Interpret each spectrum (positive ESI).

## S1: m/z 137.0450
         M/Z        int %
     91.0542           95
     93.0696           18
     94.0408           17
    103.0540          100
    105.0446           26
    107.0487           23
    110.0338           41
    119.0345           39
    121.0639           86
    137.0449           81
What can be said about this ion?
[M+H]+ of C5H4N4O, probably Hypoxanthine, Oc1ncnc2nc[nH]c12. Much of the strong signal is not assigned to this ion. It comes off at 0.3 min.

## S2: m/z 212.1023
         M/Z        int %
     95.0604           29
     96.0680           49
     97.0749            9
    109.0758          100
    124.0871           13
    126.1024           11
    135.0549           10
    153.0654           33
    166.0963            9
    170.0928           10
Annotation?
[M+H]+ of C9H13N3O3, probably N-Acetyl-3-methylhistidine, CC(=O)NC(Cc1cncn1C)C(=O)O. Class: Carboxylic acids and derivatives. Confidence 0.78. It comes off at 0.2 min.
Fragment ions: 95.0604 C5H7N2+ (C4H7NO3 lost); 97.0749 C5H9N2+ (C4H5NO3 lost); 109.0758 C6H9N2+ (C3H5NO3 lost); 124.0871 C6H10N3+ (C3H4O3 lost); 126.1024 C6H12N3+ (C3H2O3 lost); 135.0549 C7H7N2O+ (C2H7NO2 lost); 153.0654 C7H9N2O2+ (C2H5NO lost); 166.0963 C8H12N3O+ (CH2O2 lost)
Structure candidates for C9H13N3O3 [M+H]+, most likely first: 0.78 N-Acetyl-3-methylhistidine, CC(=O)NC(Cc1cncn1C)C(=O)O; 0.03 N-Acetyl-1-methyl-histidine, CC(=O)NC(Cc1cn(C)cn1)C(=O)O; 0.19 something else

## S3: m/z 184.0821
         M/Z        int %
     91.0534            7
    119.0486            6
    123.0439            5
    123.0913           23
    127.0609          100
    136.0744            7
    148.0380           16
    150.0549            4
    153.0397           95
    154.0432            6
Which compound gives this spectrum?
Tentative composition C6H10N5O2+. Confidence 0.68. It comes off at 0.4 min.
Fragment ions: 127.0609 C4H7N4O+ (C2H3NO lost); 153.0397 C5H5N4O2+ (CH5N lost)

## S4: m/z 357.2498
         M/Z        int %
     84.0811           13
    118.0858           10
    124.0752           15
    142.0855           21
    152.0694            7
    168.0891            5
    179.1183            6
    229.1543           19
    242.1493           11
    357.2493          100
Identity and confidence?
Tentative formulas, best first: C17H33N4O4+ (85% of fragment height). Small ions: 118.0858 C5H12NO2+, 84.0811 C5H10N+. Often a marker: 84.0811 (lysine or pipecolate immonium); isomers are possible. It comes off at 0.2 min.

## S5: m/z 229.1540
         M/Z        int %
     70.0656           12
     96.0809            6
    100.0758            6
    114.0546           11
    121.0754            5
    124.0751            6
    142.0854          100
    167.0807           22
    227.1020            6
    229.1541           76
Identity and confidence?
[M]+ of C11H21N2O3; best candidate, uncertain: Tmap, CC(C(=O)N1CCCC1C(=O)[O-])[N+](C)(C)C. Confidence 0.65. It comes off at 0.3 min.
Fragment ions: 70.0656 C4H8N+ (C7H13NO3 lost); 96.0809 C6H10N+ (C5H11NO3 lost); 100.0758 C5H10NO+ (C6H11NO2 lost); 114.0546 C5H8NO2+ (C6H13NO lost); 121.0754 C7H9N2+ (C4H12O3 lost); 124.0751 C7H10NO+ (C4H11NO2 lost); 142.0854 C7H12NO2+ (C4H9NO lost); 167.0807 C8H11N2O2+ (C3H10O lost); 229.1541 C11H21N2O3+ precursor
Structure candidates, most likely first: 0.65 Tmap, CC(C(=O)N1CCCC1C(=O)[O-])[N+](C)(C)C as [M]+; 0.03 C[N+](C)(C)CCC(=O)N1CCCC1C(=O)O as [M]+ (in silico); 0.32 something else

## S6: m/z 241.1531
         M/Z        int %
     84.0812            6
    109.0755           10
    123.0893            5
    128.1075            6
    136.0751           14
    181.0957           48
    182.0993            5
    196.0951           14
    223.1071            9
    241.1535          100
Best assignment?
The ion is C12H21N2O3+. This scan alone may not settle the call. Confidence 0.94. It comes off at 0.4 min.
Fragment ions: 84.0812 C5H10N+ (C7H11NO3 lost); 109.0755 C6H9N2+ (C6H12O3 lost); 128.1075 C7H14NO+ (C5H7NO2 lost); 136.0751 C8H10NO+ (C4H11NO2 lost); 181.0957 C9H13N2O2+ (C3H8O lost); 196.0951 C10H14NO3+ (C2H7N lost); 241.1535 C12H21N2O3+ precursor

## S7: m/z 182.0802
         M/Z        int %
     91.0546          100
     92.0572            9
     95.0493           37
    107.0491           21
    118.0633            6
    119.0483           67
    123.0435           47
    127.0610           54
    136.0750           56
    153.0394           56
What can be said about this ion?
[M+H]+ of C9H11NO3, probably Tyrosine, NC(Cc1ccc(O)cc1)C(=O)O. Confidence 0.87. It comes off at 0.3 min.
Fragment ions: 91.0546 C7H7+ benzyl/tropylium; 95.0493 C6H7O+ (C3H5NO2 lost); 107.0491 C7H7O+ hydroxybenzyl; 119.0483 C8H7O+ (CH5NO2 lost); 123.0435 C7H7O2+ (C2H5NO lost); 136.0750 C8H10NO+ tyrosine immonium
Structure candidates for C9H11NO3 [M+H]+, most likely first: 0.87 Tyrosine, NC(Cc1ccc(O)cc1)C(=O)O; 0.13 something else

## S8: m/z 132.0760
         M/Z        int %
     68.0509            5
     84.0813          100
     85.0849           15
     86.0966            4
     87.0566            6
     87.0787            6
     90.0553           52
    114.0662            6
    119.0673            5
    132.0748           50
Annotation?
Tentative composition C4H10N3O2+. Much of the strong signal is not assigned to this ion. It comes off at 0.3 min.

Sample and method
Source given for the study: food metagenome
Acquired on: maXis
Study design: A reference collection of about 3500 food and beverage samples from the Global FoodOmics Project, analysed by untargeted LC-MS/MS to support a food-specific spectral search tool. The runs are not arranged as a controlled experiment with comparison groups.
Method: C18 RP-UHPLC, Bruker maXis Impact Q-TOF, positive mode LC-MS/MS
Material: food and beverage
Extract: ethanol
Dataset: Global Foodomics dataset 3500
MassIVE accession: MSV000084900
